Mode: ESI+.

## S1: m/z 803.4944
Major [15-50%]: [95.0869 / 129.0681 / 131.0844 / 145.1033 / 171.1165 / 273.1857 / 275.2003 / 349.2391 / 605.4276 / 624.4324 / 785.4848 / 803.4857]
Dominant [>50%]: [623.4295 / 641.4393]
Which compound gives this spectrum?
Neutral losses: H2O to 785.4848, C6H10O5 to 641.4393, C6H12O6 to 623.4295. By mass alone: 171.1165 C13H15+. Formula: undetermined. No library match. RT = 426 s

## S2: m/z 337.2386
Minor [4-15%]: [85.0654 [C5H9O+] / 95.0498 [C6H7O+] / 95.0875 / 97.0643 [C6H9O+] / 107.0848 [C8H11+] / 109.0643 [C7H9O+] / 135.0805 [C9H11O+] / 159.1164 [C12H15+ loss of C8H18O4] / 217.1602 / 292.2000 / 319.2289]
Major [15-50%]: [273.1891]
Dominant [>50%]: [113.0600 [C6H9O2+] / 291.1959 [C18H27O3+ loss of C2H6O]]
Which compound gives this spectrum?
Likely formula C20H32O4 ([M+H]+, ion C20H33O4+). Likely class: Fatty Acyls. RT = 426 s

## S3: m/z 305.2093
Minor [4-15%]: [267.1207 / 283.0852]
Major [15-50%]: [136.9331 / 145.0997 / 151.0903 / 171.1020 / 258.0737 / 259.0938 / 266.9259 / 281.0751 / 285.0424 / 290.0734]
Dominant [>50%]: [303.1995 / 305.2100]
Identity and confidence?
By mass alone: 171.1020 C9H15O3+. Formula: undetermined. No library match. RT = 433 s

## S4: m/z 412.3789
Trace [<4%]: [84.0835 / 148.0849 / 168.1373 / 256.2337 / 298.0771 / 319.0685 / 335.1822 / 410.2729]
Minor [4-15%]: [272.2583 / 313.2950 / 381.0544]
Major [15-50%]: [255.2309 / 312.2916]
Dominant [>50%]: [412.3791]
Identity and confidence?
Composition C25H50NO3+; not identified further. RT = 434 s

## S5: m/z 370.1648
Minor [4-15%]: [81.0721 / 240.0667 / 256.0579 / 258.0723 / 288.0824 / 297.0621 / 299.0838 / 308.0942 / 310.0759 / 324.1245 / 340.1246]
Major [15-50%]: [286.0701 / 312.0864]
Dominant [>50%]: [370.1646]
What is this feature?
Ion formula probably C21H24NO5+. RT = 437 s

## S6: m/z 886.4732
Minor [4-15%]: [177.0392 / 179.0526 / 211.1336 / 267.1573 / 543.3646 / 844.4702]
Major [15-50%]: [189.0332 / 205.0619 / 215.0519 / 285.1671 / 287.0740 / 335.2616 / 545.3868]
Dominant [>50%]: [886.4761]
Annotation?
Formula: undetermined. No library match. RT = 437 s

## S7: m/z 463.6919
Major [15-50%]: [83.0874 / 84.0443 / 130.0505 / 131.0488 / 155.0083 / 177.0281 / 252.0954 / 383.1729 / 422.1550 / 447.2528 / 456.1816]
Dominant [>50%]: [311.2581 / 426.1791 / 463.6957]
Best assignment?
By mass alone: 130.0505 C5H8NO3+, 84.0443 C4H6NO+. Possible markers: 84.0443 (glutamate or glutamine fragment). Formula: undetermined. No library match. RT = 443 s

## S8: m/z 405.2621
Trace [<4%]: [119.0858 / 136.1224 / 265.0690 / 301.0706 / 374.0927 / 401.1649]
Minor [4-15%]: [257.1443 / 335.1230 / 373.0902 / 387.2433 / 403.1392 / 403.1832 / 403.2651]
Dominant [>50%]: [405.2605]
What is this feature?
Ion formula probably C22H38NaO5+. A better scan would help confirm this. RT = 446 s

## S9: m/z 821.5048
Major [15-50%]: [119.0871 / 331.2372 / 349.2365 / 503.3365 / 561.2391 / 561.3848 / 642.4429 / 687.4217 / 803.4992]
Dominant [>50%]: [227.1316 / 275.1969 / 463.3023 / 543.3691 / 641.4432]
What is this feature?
Neutral losses: C6H12O6 to 641.4432. Formula: undetermined. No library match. RT = 447 s

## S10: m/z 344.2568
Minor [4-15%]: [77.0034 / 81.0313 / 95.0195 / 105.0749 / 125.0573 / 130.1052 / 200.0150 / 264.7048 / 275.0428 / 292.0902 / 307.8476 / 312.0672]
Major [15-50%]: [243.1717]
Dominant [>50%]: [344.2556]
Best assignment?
Ion formula probably C20H35NNaO2+. Another ion of the same compound would help confirm this. RT = 456 s

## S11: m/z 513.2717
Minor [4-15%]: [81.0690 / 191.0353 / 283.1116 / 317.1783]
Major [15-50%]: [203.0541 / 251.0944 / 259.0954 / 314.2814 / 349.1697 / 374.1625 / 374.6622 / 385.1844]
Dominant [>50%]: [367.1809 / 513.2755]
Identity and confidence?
Formula: undetermined. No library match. RT = 457 s

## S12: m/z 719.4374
Major [15-50%]: [119.0867 / 147.1176 [C11H15+] / 161.1320 [C12H17+] / 171.1167 [C13H15+] / 333.2424 [C21H33O3+] / 540.3779 / 558.3871 / 715.4460 / 716.4462 / 717.4459]
Dominant [>50%]: [259.2078 / 281.1755 [C16H25O4+] / 539.3750 [C34H51O5+ loss of C6H12O6] / 557.3856 [C34H53O6+ loss of C6H10O5]]
What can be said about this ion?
Ion formula probably C40H63O11+. A better scan would help confirm this. RT = 460 s.
Chance of each structure for C40H62O11 [M+H]+: Hebelomic Acid F, CC(=O)OC1OC(C(C)(C)O)CCC1C1CCC2(C)C3=C(CCC12C)C1(C)CC(OC(=O)CC(C)(O)CC(=O)O)C(OC(C)=O)C(C)(C)C1CC3 0.10; something else 0.90

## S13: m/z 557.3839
Major [15-50%]: [129.0708 [C10H9+] / 199.1465 / 207.1382 [C13H19O2+] / 241.1917 / 259.2046 / 281.1755 [C16H25O4+] / 313.1461 / 333.2423 [C21H33O3+] / 501.1523 / 540.3796 [C34H52O5+•] / 541.3846]
Dominant [>50%]: [257.0788 / 539.3723 [C34H51O5+ loss of H2O] / 557.3829 [C34H53O6+ (precursor)]]
Identity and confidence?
Ion formula probably C34H53O6+. RT = 461 s

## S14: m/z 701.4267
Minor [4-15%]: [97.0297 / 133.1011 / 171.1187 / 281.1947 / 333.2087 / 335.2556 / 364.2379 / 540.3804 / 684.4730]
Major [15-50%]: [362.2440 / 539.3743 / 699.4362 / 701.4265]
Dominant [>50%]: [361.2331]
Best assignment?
Ion formula probably C40H61O10+. A better scan would help confirm this. Much of the strong signal is not assigned to this ion. RT = 462 s

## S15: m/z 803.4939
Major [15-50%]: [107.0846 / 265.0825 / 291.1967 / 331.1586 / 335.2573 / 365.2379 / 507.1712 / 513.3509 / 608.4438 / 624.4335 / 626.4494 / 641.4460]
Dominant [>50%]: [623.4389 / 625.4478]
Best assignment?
Formula: undetermined. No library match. RT = 465 s

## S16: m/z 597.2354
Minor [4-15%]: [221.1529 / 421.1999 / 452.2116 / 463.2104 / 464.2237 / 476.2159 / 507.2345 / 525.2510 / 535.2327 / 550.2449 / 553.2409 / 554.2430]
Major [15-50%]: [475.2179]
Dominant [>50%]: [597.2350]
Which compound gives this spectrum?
Formula: undetermined. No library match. RT = 465 s

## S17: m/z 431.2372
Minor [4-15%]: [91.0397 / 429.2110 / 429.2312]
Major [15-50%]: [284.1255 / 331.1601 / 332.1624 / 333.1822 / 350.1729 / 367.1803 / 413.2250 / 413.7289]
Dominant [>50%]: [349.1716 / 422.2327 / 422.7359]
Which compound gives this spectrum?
Neutral losses: H2O to 413.2250. By mass alone: 91.0397 C3H7O3+. Formula: undetermined. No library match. RT = 468 s

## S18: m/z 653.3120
Minor [4-15%]: [239.0711 [C15H11O3+] / 271.0966 [C16H15O4+] / 285.1121 [C17H17O4+] / 297.1108 / 329.1629]
Major [15-50%]: [328.1628]
Dominant [>50%]: [327.1597 [C20H23O4+]]
What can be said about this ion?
Likely formula C20H22O4 ([2M+H]+, ion C40H45O8+). Another ion of the same compound would help confirm this. RT = 478 s

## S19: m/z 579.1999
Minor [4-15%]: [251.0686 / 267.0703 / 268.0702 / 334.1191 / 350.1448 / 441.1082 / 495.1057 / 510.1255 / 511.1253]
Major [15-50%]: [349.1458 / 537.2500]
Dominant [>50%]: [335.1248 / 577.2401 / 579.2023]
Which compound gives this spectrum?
Composition C33H32NaO8+; not identified further. A better scan would help confirm this. RT = 480 s

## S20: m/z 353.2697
Minor [4-15%]: [93.0717 / 95.0859 [C7H11+] / 121.1007 [C9H13+] / 123.1188]
Major [15-50%]: [81.0702 [C6H9+] / 109.1011 [C8H13+] / 135.1167 [C10H15+] / 149.1326 [C11H17+] / 173.1341 / 243.2129 / 262.2260 / 335.2589 [C21H35O3+ loss of H2O]]
Dominant [>50%]: [261.2214 [C18H29O+ loss of C3H8O3] / 353.2692 [C21H37O4+ (precursor)]]
Which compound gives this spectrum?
Likely formula C21H36O4 ([M+H]+, ion C21H37O4+). RT = 485 s

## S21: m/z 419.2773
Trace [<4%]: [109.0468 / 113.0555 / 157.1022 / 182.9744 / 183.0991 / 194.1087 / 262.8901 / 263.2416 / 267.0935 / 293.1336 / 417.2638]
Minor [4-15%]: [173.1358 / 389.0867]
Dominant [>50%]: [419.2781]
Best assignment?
Ion formula probably C23H40NaO5+. Another ion of the same compound would help confirm this. RT = 487 s

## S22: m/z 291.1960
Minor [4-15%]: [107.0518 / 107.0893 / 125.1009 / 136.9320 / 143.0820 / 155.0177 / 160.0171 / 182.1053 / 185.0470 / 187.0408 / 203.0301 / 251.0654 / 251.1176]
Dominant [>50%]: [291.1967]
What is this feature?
Ion formula probably C18H27O3+. May be an in-source fragment. RT = 492 s

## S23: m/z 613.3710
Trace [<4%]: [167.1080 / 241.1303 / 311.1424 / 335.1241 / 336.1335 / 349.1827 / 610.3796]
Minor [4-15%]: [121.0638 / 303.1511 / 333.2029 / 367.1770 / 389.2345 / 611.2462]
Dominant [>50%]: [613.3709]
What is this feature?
Ion formula probably C34H54NaO8+. A better scan would help confirm this. RT = 494 s

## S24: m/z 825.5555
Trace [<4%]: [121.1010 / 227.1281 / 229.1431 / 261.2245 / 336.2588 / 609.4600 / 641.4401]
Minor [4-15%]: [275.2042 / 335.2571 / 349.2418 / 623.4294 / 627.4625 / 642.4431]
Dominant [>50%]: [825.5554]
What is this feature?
By mass alone: 121.1010 C9H13+. Formula: undetermined. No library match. RT = 495 s

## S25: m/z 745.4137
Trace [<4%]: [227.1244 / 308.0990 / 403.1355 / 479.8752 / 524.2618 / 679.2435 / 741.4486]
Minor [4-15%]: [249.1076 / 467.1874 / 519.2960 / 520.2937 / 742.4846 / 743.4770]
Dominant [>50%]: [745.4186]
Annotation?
Formula: undetermined. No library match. RT = 506 s

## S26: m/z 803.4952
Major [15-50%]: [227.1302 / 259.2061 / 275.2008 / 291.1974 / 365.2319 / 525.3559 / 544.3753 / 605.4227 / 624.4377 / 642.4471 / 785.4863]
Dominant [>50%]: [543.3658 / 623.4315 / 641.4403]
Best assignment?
Neutral losses: H2O to 785.4863, C6H10O5 to 641.4403, C6H12O6 to 623.4315. Formula: undetermined. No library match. RT = 509 s

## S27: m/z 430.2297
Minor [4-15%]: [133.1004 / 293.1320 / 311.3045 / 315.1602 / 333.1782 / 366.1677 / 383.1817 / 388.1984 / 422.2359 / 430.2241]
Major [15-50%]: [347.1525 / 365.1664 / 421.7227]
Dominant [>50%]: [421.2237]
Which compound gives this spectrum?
Formula: undetermined. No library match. RT = 510 s

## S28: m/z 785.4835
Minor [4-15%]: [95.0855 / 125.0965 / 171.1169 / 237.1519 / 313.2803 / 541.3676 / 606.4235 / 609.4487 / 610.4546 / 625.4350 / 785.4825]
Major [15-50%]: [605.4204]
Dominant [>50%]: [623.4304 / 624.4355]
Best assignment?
Neutral losses: C6H10O5 to 623.4304, C6H8O6 to 609.4487, C6H12O6 to 605.4204. By mass alone: 171.1169 C13H15+, 125.0965 C8H13O+, 95.0855 C7H11+. Formula: undetermined. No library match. RT = 511 s

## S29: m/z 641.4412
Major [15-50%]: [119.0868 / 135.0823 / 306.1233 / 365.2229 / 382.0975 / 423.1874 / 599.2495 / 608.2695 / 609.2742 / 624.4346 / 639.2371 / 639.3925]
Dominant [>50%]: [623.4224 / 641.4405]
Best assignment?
Ion formula probably C39H61O7+. A better scan would help confirm this. Much of the strong signal is not assigned to this ion. RT = 512 s

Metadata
Organism or sample type: Citrus sinensis
Mass spectrometer: maXis 4G
Preparation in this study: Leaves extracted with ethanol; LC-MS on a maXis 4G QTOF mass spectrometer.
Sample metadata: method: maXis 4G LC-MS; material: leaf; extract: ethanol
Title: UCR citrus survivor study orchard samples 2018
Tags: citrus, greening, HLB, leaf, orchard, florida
